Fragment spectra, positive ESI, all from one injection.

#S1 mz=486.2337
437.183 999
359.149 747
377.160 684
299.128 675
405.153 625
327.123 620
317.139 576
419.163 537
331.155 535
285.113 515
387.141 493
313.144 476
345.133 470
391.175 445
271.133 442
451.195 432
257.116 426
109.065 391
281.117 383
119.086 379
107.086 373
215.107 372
C23H36NO10+; most likely C23H32O10 as [M+NH4]+. No structure assigned. RT 516 s.

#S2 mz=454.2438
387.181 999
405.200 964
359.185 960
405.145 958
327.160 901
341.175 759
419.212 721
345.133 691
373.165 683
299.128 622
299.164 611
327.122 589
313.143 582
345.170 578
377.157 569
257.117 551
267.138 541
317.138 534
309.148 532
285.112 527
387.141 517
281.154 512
C23H36NO8+; most likely C23H32O8 as [M+NH4]+. No structure assigned. RT 520 s.

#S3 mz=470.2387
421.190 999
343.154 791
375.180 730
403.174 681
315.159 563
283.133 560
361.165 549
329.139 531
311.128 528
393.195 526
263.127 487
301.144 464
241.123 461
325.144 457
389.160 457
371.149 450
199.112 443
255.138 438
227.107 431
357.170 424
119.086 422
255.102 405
C23H36NO9+; most likely C23H32O9 as [M+NH4]+. No structure assigned. RT 521 s.

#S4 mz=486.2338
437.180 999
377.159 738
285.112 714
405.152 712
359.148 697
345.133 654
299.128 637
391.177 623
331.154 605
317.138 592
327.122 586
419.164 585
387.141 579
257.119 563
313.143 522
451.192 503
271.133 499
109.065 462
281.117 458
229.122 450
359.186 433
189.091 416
C23H36NO10+; most likely C23H32O10 as [M+NH4]+. No structure assigned. RT 522 s.

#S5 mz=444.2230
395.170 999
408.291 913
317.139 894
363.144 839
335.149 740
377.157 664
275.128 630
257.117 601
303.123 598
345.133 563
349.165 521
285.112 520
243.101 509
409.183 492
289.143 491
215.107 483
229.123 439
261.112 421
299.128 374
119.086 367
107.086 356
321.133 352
C21H34NO9+; most likely C21H30O9 as [M+NH4]+. No structure assigned. RT 526 s.

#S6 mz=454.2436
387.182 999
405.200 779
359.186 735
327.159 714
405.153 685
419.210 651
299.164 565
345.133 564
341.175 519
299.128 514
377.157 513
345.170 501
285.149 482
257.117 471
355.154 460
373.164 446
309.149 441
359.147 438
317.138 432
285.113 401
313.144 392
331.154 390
C23H36NO8+; most likely C23H32O8 as [M+NH4]+. No structure assigned. RT 528 s.

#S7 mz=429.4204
276.269 999 C19H34N+
429.420 546 C29H53N2+ (precursor)
208.206 357 C14H26N+
95.086 261 C7H11+
81.071 239 C6H9+
109.102 196 C8H13+
149.133 195 C11H17+
137.133 192 C10H17+
138.128 169 C9H16N+
140.143 145 C9H18N+
135.117 137 C10H15+
123.117 104 C9H15+
107.086 93 C8H11+
121.101 87 C9H13+
84.081 85 C5H10N+
93.070 85 C7H9+
154.159 54 C10H20N+
79.055 39
205.195 37
380.179 33
[M+H]+ of C29H52N2; a weak lead is CC(C)=CCNCCCCN(CC=C(C)C)CC1C(C)=CCC2C(C)(C)CCCC12C or something close to it. RT 536 s.
Chance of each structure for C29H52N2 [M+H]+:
  CC(C)=CCNCCCCN(CC=C(C)C)CC1C(C)=CCC2C(C)(C)CCCC12C: 0.19
  CC(C)=CCCC(C)=CCCC(C)=CCNCCCCNCC=C(C)CCC=C(C)C (in silico): 0.10
  none of these: 0.71

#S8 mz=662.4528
662.453 999 C40H60N3O5+ (precursor)
411.301 203 C26H39N2O2+
644.443 165 C40H58N3O4+ loss of H2O
429.311 164 C26H41N2O3+
148.076 69 C9H10NO+
98.097 44 C6H12N+
427.297 42 C26H39N2O3+
409.286 41 C26H37N2O2+
192.138 39 C12H18NO+
244.206 36 C17H26N+
626.432 32
147.117 31 C11H15+
262.217 30 C17H28NO+
393.291 28 C26H37N2O+
124.113 26 C8H14N+
119.086 25 C9H11+
630.402 24
222.186 17 C14H24NO+
93.071 16 C7H9+
152.143 16 C10H18N+
105.071 16 C8H9+
124.076 16 C7H10NO+
Tentative composition C40H60N3O5+. RT 538 s.

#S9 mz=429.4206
276.269 999 C19H34N+
429.421 543 C29H53N2+ (precursor)
208.206 384 C14H26N+
137.133 297 C10H17+
95.086 288 C7H11+
81.071 253 C6H9+
109.102 228 C8H13+
149.133 206 C11H17+
138.128 172 C9H16N+
140.144 161 C9H18N+
135.117 142 C10H15+
123.117 117 C9H15+
107.086 105 C8H11+
84.081 97 C5H10N+
121.101 85 C9H13+
93.071 80 C7H9+
154.159 74 C10H20N+
380.180 41
79.055 41 C6H7+
205.196 39
302.147 39
320.158 32
[M+H]+ of C29H52N2; a weak lead is CC(C)=CCNCCCCN(CC=C(C)C)CC1C(C)=CCC2C(C)(C)CCCC12C or something close to it. RT 542 s.
Chance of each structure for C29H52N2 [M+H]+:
  CC(C)=CCNCCCCN(CC=C(C)C)CC1C(C)=CCC2C(C)(C)CCCC12C: 0.19
  CC(C)=CCCC(C)=CCCC(C)=CCNCCCCNCC=C(C)CCC=C(C)C (in silico): 0.10
  none of these: 0.71

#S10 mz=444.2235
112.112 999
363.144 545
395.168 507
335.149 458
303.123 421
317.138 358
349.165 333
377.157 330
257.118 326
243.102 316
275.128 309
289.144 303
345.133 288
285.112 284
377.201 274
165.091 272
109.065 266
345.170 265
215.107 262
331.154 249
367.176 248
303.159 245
Probably not a sample metabolite as such: calcium adduct ion, CaC18H39NO7Na+. RT 544 s.

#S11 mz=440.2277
391.175 999
313.144 786 C19H21O4+
373.165 714 C21H25O6+ loss of CH9NO2
345.170 713 C20H25O5+ loss of C2H9NO3
331.154 659 C19H23O5+
285.149 649
289.180 633 C18H25O3+
359.149 606 C20H23O6+ loss of C2H11NO2
271.134 457
405.188 415
243.138 414 C16H19O2+
363.181 388 C20H27O6+ loss of C2H7NO2
299.129 383
253.123 376
341.139 363 C20H21O5+ loss of C2H13NO3
349.202 336 C20H29O5+ loss of C2H5NO3
327.160 326 C20H23O4+
267.139 324
317.138 320
211.113 316 C15H15O+
423.240 313
173.096 307 C12H13O+
C22H34NO8+; most likely C22H30O8 as [M+NH4]+. No structure assigned. RT 546 s.

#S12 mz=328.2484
158.118 999 C8H16NO2+
181.050 674
199.060 549
139.039 451 C7H7O3+
176.128 390 C8H18NO3+
328.248 312 C18H34NO4+ (precursor)
140.107 305 C8H14NO+
209.117 178
155.107 113 C9H15O2+
310.239 99 C18H32NO3+ loss of H2O
149.096 90 C10H13O+
219.102 85
279.123 81
191.107 75
95.086 69 C7H11+
145.065 67 C10H9O+
296.186 66
159.081 61 C11H11O+
264.159 61
187.076 58
293.173 55
247.096 54
[M+H]+ of C18H33NO4; probably CC(C)CC1NC(=O)CCCCCCCC(C)OC(=O)CC1O or a near isomer. RT 550 s.

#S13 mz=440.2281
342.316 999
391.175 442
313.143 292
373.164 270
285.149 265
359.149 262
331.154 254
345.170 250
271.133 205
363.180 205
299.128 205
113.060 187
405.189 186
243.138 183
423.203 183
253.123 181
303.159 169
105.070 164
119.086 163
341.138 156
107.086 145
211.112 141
C22H34NO8+; most likely C22H30O8 as [M+NH4]+. No structure assigned. RT 552 s.

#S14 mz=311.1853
209.117 999 C12H17O3+
237.112 739
255.122 126
153.054 91 C8H9O3+
293.174 52
191.106 51 C12H15O2+
111.044 46 C6H7O2+
181.049 43 C9H9O4+
311.186 41 C17H27O5+ (precursor)
181.122 33
C17H27O5+; most likely C17H26O5 as [M+H]+. No structure assigned. RT 552 s.

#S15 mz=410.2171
361.165 999
375.180 975
343.154 710
315.159 616 C19H23O4+ loss of C2H9NO3
393.190 523
333.170 486 C19H25O5+ loss of C2H7NO2
283.133 467 C18H19O3+
301.143 461 C18H21O4+
255.138 437
109.065 425 C7H9O+
347.186 412 C20H27O5+ loss of CH5NO2
329.175 404 C20H25O4+ loss of CH7NO3
241.122 384
273.149 361 C17H21O3+
105.070 352 C8H9+
297.149 348 C19H21O3+
287.164 328 C18H23O3+
329.138 287
269.154 285 C18H21O2+
227.107 281
343.192 278
107.086 271 C8H11+
C21H32NO7+; most likely C21H28O7 as [M+NH4]+. No structure assigned. RT 555 s.

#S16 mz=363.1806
193.106 999
192.102 872
211.115 730
210.113 536
175.095 399
174.091 376
285.149 254 C18H21O3+ loss of C2H6O3
331.154 248
331.191 231
271.133 225 C17H19O3+ loss of C3H8O3
91.055 221 C7H7+
313.180 216
363.179 213 C20H27O6+ (precursor)
243.138 211 C16H19O2+
105.070 209 C8H9+
225.127 208 C16H17O+
229.122 196 C15H17O2+
303.160 189 C18H23O4+ loss of C2H4O2
345.232 183
201.127 182 C14H17O+
197.133 180 C15H17+
183.117 173 C14H15+
C20H27O6+; most likely C20H26O6 as [M+H]+. No structure assigned. RT 555 s.

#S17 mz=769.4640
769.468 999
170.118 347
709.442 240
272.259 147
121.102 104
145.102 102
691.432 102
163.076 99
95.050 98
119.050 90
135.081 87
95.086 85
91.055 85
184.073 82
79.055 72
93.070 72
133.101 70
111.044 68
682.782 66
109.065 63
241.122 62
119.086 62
Low-mass fragments fit 170.118 C9H16NO2+, 145.102 C11H13+, 135.081 C9H11O+, 121.102 C9H13+, 119.086 C9H11+, 111.044 C6H7O2+, 109.065 C7H9O+, 95.086 C7H11+, 95.050 C6H7O+, 93.070 C7H9+, 91.055 C7H7+, 79.055 C6H7+. Often a marker: 91.055 (benzyl or tropylium); isomers are possible. RT 556 s.

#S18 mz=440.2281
391.175 999
331.154 714 C19H23O5+
313.144 620 C19H21O4+
345.170 567 C20H25O5+ loss of C2H9NO3
373.164 542
359.149 488 C20H23O6+ loss of C2H11NO2
285.149 446
299.129 445
253.123 430
271.133 400
405.186 372
363.181 368 C20H27O6+ loss of C2H7NO2
341.139 341 C20H21O5+ loss of C2H13NO3
243.138 313 C16H19O2+
225.128 310 C16H17O+
267.138 301
349.165 297 C19H25O6+ loss of C3H9NO2
423.202 293 C22H31O8+ loss of NH3
145.086 283 C7H13O3+
281.118 272
295.133 262 C19H19O3+
317.138 259
C22H34NO8+; most likely C22H30O8 as [M+NH4]+. No structure assigned. RT 558 s.

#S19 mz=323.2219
291.159 999
306.112 991
133.101 842 C10H13+
231.138 808
263.164 716 C16H23O3+ loss of C3H8O
119.086 684 C9H11+
203.107 682
245.154 646 C16H21O2+ loss of C3H10O2
231.102 641
157.101 638 C12H13+
171.117 617 C13H15+
217.123 588
121.101 577 C9H13+
259.133 565
147.117 562 C11H15+
145.101 561 C11H13+
213.163 529
107.086 507 C8H11+
189.091 503
213.128 503
105.070 502 C8H9+
185.133 471
Ion formula C19H31O4+; adduct and structure open. RT 559 s.

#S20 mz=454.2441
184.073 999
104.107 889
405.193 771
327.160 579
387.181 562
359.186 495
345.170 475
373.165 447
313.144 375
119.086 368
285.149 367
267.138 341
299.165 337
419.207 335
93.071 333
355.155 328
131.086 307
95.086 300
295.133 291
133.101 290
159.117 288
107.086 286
Formula candidates: C23H36NO8+ (78% of fragment height). Under C23H36NO8+: fragments: 419.207 C23H31O7+, 405.193 C22H29O7+, 387.181 C22H27O6+, 373.165 C21H25O6+, 359.186 C21H27O5+, 355.155 C21H23O5+, 345.170 C20H25O5+, 327.160 C20H23O4+, 159.117 C12H15+, 133.101 C10H13+, 131.086 C10H11+, 119.086 C9H11+, 107.086 C8H11+, 95.086 C7H11+, 93.071 C7H9+. Losses from the precursor: H2O + NH3 to 419.207. RT 560 s.

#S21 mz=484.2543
112.112 999
435.208 122
403.178 106 C22H27O7+ loss of C2H11NO2
417.191 105
357.170 98 C21H25O5+
107.086 97 C8H11+
343.154 97
385.164 90
95.086 86 C7H11+
375.183 85
325.143 82
105.070 72 C8H9+
283.133 72
297.149 71
449.218 70 C24H33O8+ loss of H2O + NH3
255.139 70 C17H19O2+
133.102 69 C10H13+
95.050 66 C6H7O+
119.086 65 C9H11+
231.113 61
93.070 61 C7H9+
339.159 61
Tentative composition C24H38NO9+. RT 561 s.

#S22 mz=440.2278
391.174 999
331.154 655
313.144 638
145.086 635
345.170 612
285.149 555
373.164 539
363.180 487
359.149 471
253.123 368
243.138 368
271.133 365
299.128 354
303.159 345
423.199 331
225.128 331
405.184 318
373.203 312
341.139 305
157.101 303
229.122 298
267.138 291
C22H34NO8+; most likely C22H30O8 as [M+NH4]+. No structure assigned. RT 564 s.

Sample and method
Source given for the study: environmental samples
Mass spectrometer: Q Exactive
Preparation in this study: Seawater dissolved organic matter extracted by solid-phase extraction on PPL cartridges; analysed by LC-MS on a Q Exactive.
Sample metadata: setting: California Current Ecosystem, open ocean; extract: solid-phase extraction, PPL cartridge; material: seawater dissolved organic matter
Title: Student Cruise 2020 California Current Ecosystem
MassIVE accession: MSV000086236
